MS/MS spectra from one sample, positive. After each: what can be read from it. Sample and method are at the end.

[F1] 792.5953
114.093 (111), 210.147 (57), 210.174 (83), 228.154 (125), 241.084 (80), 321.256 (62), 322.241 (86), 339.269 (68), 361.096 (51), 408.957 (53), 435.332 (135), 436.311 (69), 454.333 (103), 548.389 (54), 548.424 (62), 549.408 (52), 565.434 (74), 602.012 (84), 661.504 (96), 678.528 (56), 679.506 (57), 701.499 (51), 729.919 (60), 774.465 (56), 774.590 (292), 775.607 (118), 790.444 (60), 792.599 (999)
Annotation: Mass differences fit H2O to 774.590. Fragments with one fitting formula: 114.093 C6H12NO+. Eluted at 3.6 min.

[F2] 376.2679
95.088 (171), 106.050 (999, C3H8NO3+), 107.061 (63), 109.099 (148), 111.083 (70), 121.099 (127), 123.115 (67), 133.102 (182, C10H13+), 133.968 (84), 135.114 (102), 149.127 (111), 151.086 (65), 153.129 (105, C10H17O+), 165.133 (82), 169.086 (76, C9H13O3+), 170.059 (67), 177.166 (72, C13H21+), 179.140 (66), 234.027 (67), 238.177 (92), 246.196 (65), 250.182 (70), 252.149 (90), 301.214 (70), 303.077 (63), 322.228 (101), 322.254 (73), 340.222 (66)
Annotation: Likely formula C19H37NO6 ([M+H]+, ion C19H38NO6+). A better scan would help confirm this. (p = 0.92). Eluted at 4.2 min.
Ranked candidates for C19H37NO6 [M+H]+: 7% O=C(CCCCCCCC(O)CCCCCCCO)NC(CO)C(=O)O (in silico); 6% O=C(CCCCCCCCC(O)CCCCCCO)NC(CO)C(=O)O (in silico); 87% not listed

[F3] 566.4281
114.092 (171, C6H12NO+), 115.094 (16), 208.181 (22), 209.128 (16), 209.165 (273, C12H21N2O+), 210.165 (42), 226.192 (132, C12H24N3O+), 227.175 (50, C12H23N2O2+), 228.160 (206, C12H22NO3+), 229.164 (32), 321.261 (37), 322.248 (298), 323.249 (46), 339.274 (109, C18H35N4O2+), 340.255 (60, C13H34N5O5+), 341.242 (113, C18H33N2O4+), 342.244 (25), 434.351 (36), 435.333 (250, C24H43N4O3+), 436.340 (56, C26H46NO4+), 452.360 (33, C24H46N5O3+), 453.343 (121, C24H45N4O4+), 454.349 (30), 530.406 (15), 548.416 (590, C30H54N5O4+ loss of H2O), 549.420 (182), 550.423 (39), 566.426 (999, precursor)
Annotation: Likely formula C30H55N5O5 ([M+H]+, ion C30H56N5O5+). (p = 0.84). Eluted at 3.3 min.
Ranked candidates for C30H55N5O5 [M+H]+: 45% O=C1CCCCCNC(=O)CCCCCNC(=O)CCCCCNC(=O)CCCCCNC(=O)CCCCCN1; 55% not listed

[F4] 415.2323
98.062 (93), 116.076 (44), 120.086 (33), 129.100 (34), 130.062 (32), 137.105 (41), 142.121 (110), 144.077 (52, C5H10N3O2+), 146.059 (57), 147.123 (41), 156.137 (38), 159.091 (74), 170.059 (60), 183.148 (79), 188.069 (573), 189.075 (61), 205.097 (391, C11H13N2O2+), 206.099 (75), 211.144 (87, C11H19N2O2+), 222.120 (31), 224.163 (30), 238.209 (36), 239.093 (49, C13H11N4O+), 260.184 (30), 266.207 (36), 302.151 (999, C16H20N3O3+), 303.154 (151), 415.235 (78, precursor)
Annotation: Tentatively CCC(C)C(N)C(=O)N1CCCC1C(=O)NC(Cc1c[nH]c2ccccc12)C(=O)O or a related isomer (C22H30N4O4, [M+H]+). Class: Carboxylic acids and derivatives. (p = 0.52). Eluted at 3.4 min.
Ranked candidates for C22H30N4O4 [M+H]+: 24% CCC(C)C(N)C(=O)N1CCCC1C(=O)NC(Cc1c[nH]c2ccccc12)C(=O)O; 16% CC(C)CC(N)C(=O)N1CCCC1C(=O)NC(Cc1c[nH]c2ccccc12)C(=O)O; 60% not listed

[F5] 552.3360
95.087 (37), 102.056 (175, C4H8NO2+), 106.047 (43), 107.087 (34), 109.099 (37), 120.067 (999, C4H10NO3+), 121.069 (68), 121.089 (39), 135.114 (37), 136.116 (40), 147.119 (77, C11H15+), 149.135 (33), 179.126 (40), 209.173 (45), 214.156 (40), 217.196 (85, C16H25+), 218.203 (44), 235.209 (59), 266.189 (33), 290.245 (36), 308.249 (35), 336.246 (113), 352.250 (49), 354.263 (588, C20H36NO4+), 355.270 (225), 370.261 (62, C20H36NO5+), 372.276 (60, C20H38NO5+), 481.104 (34)
Annotation: Tentative composition C26H50NO11+. (p = 0.79). Eluted at 3.7 min.

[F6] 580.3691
102.059 (153), 111.090 (34), 120.066 (999, C4H10NO3+), 121.065 (42, C8H9O+), 147.119 (43, C11H15+), 148.060 (44, C5H10NO4+), 152.102 (33), 161.131 (35), 184.108 (35), 202.097 (34), 221.004 (34), 226.149 (35), 229.158 (43, C16H21O+), 245.226 (82, C18H29+), 246.222 (36), 263.238 (59, C18H31O+), 331.161 (42, C12H27O10+), 336.288 (67, C21H38NO2+), 352.287 (67, C21H38NO3+), 353.294 (34), 364.284 (156), 365.280 (34), 380.272 (62), 382.294 (644, C22H40NO4+), 383.299 (133), 384.290 (40, C25H38NO2+), 398.284 (48), 400.303 (102, C22H42NO5+)
Annotation: Tentative composition C28H54NO11+. (p = 0.60). Eluted at 4.1 min.

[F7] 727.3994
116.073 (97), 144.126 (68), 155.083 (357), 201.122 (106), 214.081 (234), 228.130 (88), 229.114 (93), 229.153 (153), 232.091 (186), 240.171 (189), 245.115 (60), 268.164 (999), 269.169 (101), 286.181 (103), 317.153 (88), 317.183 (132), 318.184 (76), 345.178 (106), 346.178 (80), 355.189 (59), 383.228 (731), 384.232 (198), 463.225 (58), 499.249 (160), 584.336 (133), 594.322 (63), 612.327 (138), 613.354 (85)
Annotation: Unknown. Eluted at 3.4 min.

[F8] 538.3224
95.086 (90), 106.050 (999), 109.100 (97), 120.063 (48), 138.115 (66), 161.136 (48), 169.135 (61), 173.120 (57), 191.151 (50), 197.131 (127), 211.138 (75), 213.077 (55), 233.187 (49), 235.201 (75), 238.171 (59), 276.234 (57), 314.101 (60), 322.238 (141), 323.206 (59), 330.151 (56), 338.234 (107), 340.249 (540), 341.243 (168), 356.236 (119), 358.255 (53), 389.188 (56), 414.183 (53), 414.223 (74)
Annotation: Fragments with one fitting formula: 106.050 C3H8NO3+, 95.086 C7H11+. Eluted at 3.6 min.

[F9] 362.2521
102.052 (70), 105.069 (68, C8H9+), 106.052 (999, C3H8NO3+), 107.085 (60, C8H11+), 109.102 (218, C8H13+), 120.080 (70, C8H10N+), 121.099 (100), 122.068 (58), 123.115 (145), 135.117 (101, C10H15+), 137.136 (73), 147.118 (62, C11H15+), 151.132 (63), 154.937 (63), 172.077 (73, C11H10NO+), 175.151 (72), 190.064 (81), 195.160 (65), 203.183 (149), 215.068 (60), 221.191 (132, C15H25O+), 222.192 (102), 223.199 (64), 282.199 (59), 305.143 (70), 308.223 (154, C18H30NO3+ loss of 3 H2O), 326.233 (67, C18H32NO4+ loss of 2 H2O), 327.241 (65)
Annotation: Tentative composition C18H36NO6+. A better scan would help confirm this. (p = 0.85). Eluted at 4.0 min.
Ranked candidates for C18H35NO6 [M+H]+: 11% Broussonetine F, O=C(CCCCO)CCCCCCCC(O)C1NC(CO)C(O)C1O; 3% Broussonetine E, O=C(CCCO)CCCCCCCCC(O)C1NC(CO)C(O)C1O; 86% not listed

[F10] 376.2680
95.088 (103), 102.056 (348, C4H8NO2+), 106.051 (999, C3H8NO3+), 106.089 (79), 109.076 (99), 109.104 (156), 110.112 (79), 120.067 (701, C4H10NO3+), 121.104 (95), 123.119 (79), 133.101 (254, C10H13+), 135.119 (99), 137.110 (93), 137.134 (99), 147.067 (81), 147.118 (193, C11H15+), 162.136 (91), 164.121 (90), 173.110 (90), 200.122 (72), 202.111 (74), 203.178 (83, C15H23+), 229.044 (108), 235.207 (79, C16H27O+), 257.196 (112), 322.241 (259, C19H32NO3+ loss of 3 H2O), 331.223 (92), 340.247 (187, C19H34NO4+ loss of 2 H2O)
Annotation: Tentative composition C19H38NO6+. (p = 0.81). Eluted at 3.9 min.

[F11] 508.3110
95.085 (22), 97.102 (49, C7H13+), 106.051 (999, C3H8NO3+), 107.055 (26), 107.085 (28), 109.105 (40), 120.064 (38), 121.104 (26), 137.047 (203), 137.132 (25), 138.050 (23), 145.050 (25), 147.119 (21), 149.132 (48, C11H17+), 201.119 (22), 205.197 (94, C15H25+), 223.206 (156, C15H27O+), 265.232 (20), 282.250 (21), 299.135 (22), 310.233 (103), 311.227 (25), 328.247 (419, C18H34NO4+), 329.251 (85), 387.239 (124, C20H35O7+), 388.240 (46)
Annotation: Tentative composition C24H46NO10+. A better scan would help confirm this. (p = 0.83). Eluted at 4.1 min.
Ranked candidates for C24H45NO10 [M+H]+: 14% Broussonetine A, O=C(CCCO)CCCCCCCCCC1NC(CO)C(O)C1OC1OC(CO)C(O)C(O)C1O; 13% Broussonetine B, O=C(CCCCO)CCCCCCCCC1NC(CO)C(O)C1OC1OC(CO)C(O)C(O)C1O; 3% O=C(O)CC(CCCCCCCCCC1CCC(O)C(CO)N1)OC1OC(CO)C(O)C(O)C1O; 70% not listed

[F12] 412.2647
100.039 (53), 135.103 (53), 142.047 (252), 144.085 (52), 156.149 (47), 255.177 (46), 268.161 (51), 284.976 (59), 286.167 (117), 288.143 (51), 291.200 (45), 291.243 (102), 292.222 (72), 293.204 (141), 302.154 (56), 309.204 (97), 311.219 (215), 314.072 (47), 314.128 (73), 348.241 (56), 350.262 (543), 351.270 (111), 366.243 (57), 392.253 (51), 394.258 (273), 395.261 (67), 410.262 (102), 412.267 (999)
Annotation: Tentative composition C20H39NNaO6+. This ion alone may not settle the call. Eluted at 4.1 min.

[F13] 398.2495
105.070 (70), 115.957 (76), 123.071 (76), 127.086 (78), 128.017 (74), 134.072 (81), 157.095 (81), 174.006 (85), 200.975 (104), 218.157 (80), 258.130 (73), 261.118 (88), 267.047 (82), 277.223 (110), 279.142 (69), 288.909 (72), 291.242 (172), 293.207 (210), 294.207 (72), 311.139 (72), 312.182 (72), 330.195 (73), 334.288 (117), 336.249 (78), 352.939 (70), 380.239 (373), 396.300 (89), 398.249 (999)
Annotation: Tentative composition C19H37NNaO6+. This ion alone may not settle the call. Eluted at 3.9 min.

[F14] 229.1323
107.049 (64, C7H7O+), 108.016 (38), 109.073 (30), 116.062 (37), 121.065 (46, C8H9O+), 124.078 (35), 132.966 (40), 135.092 (219, C8H11N2+ loss of C6H6O), 144.013 (43), 145.070 (42), 153.101 (35), 170.070 (34), 172.079 (29), 172.121 (30), 173.096 (47, C12H13O+ loss of C2H4N2), 185.108 (76, C12H13N2+ loss of C2H4O), 188.131 (29), 189.155 (33), 197.094 (34), 199.134 (36), 201.141 (36, C13H17N2+ loss of CO), 209.118 (49), 210.819 (31), 213.068 (33), 213.103 (67, C13H13N2O+ loss of CH4), 214.109 (75), 217.059 (30), 229.133 (999, precursor)
Annotation: Tentative composition C14H17N2O+. (p = 0.60). Eluted at 3.5 min.
Ranked candidates for C14H16N2O [M+H]+: 14% 7-methoxy-1,2,3,4-tetrahydroacridin-9-amine, COc1ccc2nc3c(c(N)c2c1)CCCC3; 86% not listed

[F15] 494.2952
95.091 (37), 106.051 (999, C3H8NO3+), 107.053 (63), 107.087 (56), 109.102 (68, C8H13+), 120.086 (38), 121.101 (56, C9H13+), 125.092 (34), 127.041 (36), 135.112 (82), 136.060 (34), 137.045 (175, C4H9O5+), 170.058 (51), 180.967 (35), 185.118 (33), 191.175 (85), 209.186 (145), 261.104 (35), 268.220 (35), 296.217 (101), 297.221 (70, C21H29O+), 314.233 (445, C17H32NO4+), 315.232 (118, C21H31O2+), 354.232 (38), 373.225 (77, C19H33O7+), 389.279 (33), 456.253 (35), 484.774 (37)
Annotation: Tentative composition C23H44NO10+. (p = 0.83). Eluted at 3.9 min.

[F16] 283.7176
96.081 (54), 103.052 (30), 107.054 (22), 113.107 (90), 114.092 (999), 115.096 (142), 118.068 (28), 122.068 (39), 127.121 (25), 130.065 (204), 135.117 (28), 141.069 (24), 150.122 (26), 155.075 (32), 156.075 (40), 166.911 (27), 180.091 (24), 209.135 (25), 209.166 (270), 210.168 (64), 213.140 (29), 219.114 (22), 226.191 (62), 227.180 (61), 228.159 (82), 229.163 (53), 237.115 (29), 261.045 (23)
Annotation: No confident match or formula. Eluted at 3.3 min.

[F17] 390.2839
95.088 (128), 102.056 (469, C4H8NO2+), 105.074 (32), 106.048 (37), 107.075 (39), 109.075 (32), 109.103 (43), 120.066 (999, C4H10NO3+), 121.070 (161), 123.119 (89), 125.096 (34), 132.087 (32), 133.104 (107), 135.118 (89, C10H15+), 145.098 (46), 147.117 (44, C11H15+), 149.131 (43), 217.193 (51), 235.205 (71), 236.207 (31), 237.045 (34), 247.929 (46), 290.249 (31), 306.248 (35), 308.257 (36), 336.245 (62), 337.260 (52, C17H37O6+ loss of C3H3N), 354.262 (79, C20H36NO4+ loss of 2 H2O)
Annotation: Likely formula C20H39NO6 ([M+H]+, ion C20H40NO6+). A better scan would help confirm this. (p = 0.71). Eluted at 4.1 min.
Ranked candidates for C20H39NO6 [M+H]+: 27% sphingofungin B, CCCCCCC(O)CCCCCCC=CC(O)C(O)C(O)C(N)C(=O)O; 3% CCCCCCC(C(=O)O)C(O)CC(CCCCC)OC(CC(N)=O)OC; 70% not listed

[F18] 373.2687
102.054 (68, C4H8NO2+), 106.049 (121, C3H8NO3+), 120.066 (170, C4H10NO3+), 142.073 (62), 170.060 (234, C11H8NO+), 172.113 (50, C12H14N+), 181.079 (53), 194.117 (128, C11H16NO2+), 196.168 (58), 209.191 (85, C14H25O+), 212.160 (73), 215.082 (65), 236.200 (999, C15H26NO+), 237.183 (61, C10H25N2O4+), 237.204 (136), 242.137 (48), 254.211 (591, C15H28NO2+), 255.217 (113), 259.141 (53), 272.222 (149, C15H30NO3+), 273.225 (52), 284.188 (56), 293.258 (254, C18H33N2O+ loss of CH4O4), 311.263 (95), 337.234 (74), 355.220 (57), 355.263 (154, C19H35N2O4+ loss of H2O), 373.264 (76)
Annotation: Tentative composition C19H37N2O5+. A better scan would help confirm this. (p = 0.66). Eluted at 3.4 min.
Ranked candidates for C19H36N2O5 [M+H]+: 24% Lipoxamycin, CC(C)CCCC(=O)CCCCCCC(=O)CCN(O)C(=O)C(N)CO; 9% CCCCCCCCCCCCCC(=O)NCC(=O)NC(CO)C(=O)O; 3% 2-amino-N-(3,10-dioxohexadecyl)-N,3-dihydroxypropanamide, CCCCCCC(=O)CCCCCCC(=O)CCN(O)C(=O)C(N)CO; 64% not listed

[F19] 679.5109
114.086 (112), 130.065 (92, C9H8N+), 159.088 (74, C5H11N4O2+), 209.161 (307, C7H21N4O3+), 210.125 (79, C10H16N3O2+), 210.151 (74), 228.156 (146), 245.113 (111), 270.157 (72, C11H20N5O3+), 306.192 (75), 322.255 (150, C23H32N+), 323.254 (108), 341.243 (96), 435.254 (96, C23H35N2O6+), 435.335 (160, C24H43N4O3+), 436.348 (128, C20H46N5O5+), 452.347 (108), 453.340 (82, C19H45N6O6+), 454.319 (79, C25H44NO6+), 548.424 (204, C35H54N3O2+), 549.428 (80), 566.427 (88, C30H56N5O5+), 622.026 (202), 639.976 (78), 661.440 (73), 661.499 (463, C36H65N6O5+ loss of H2O), 662.501 (177), 679.517 (999, precursor)
Annotation: Tentatively O=C1CCCCCNC(=O)CCCCCNC(=O)CCCCCNC(=O)CCCCCNC(=O)CCCCCNC(=O)CCCCCN1 (C36H66N6O6, [M+H]+). A better scan would help confirm this. (p = 0.55). Eluted at 3.5 min.
Ranked candidates for C36H66N6O6 [M+H]+: 55% O=C1CCCCCNC(=O)CCCCCNC(=O)CCCCCNC(=O)CCCCCNC(=O)CCCCCNC(=O)CCCCCN1; 45% not listed

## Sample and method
Species: Bacillus subtilis
Instrument: maXis
Genotype: morphotype T
Strain: EA-CB0015
Project: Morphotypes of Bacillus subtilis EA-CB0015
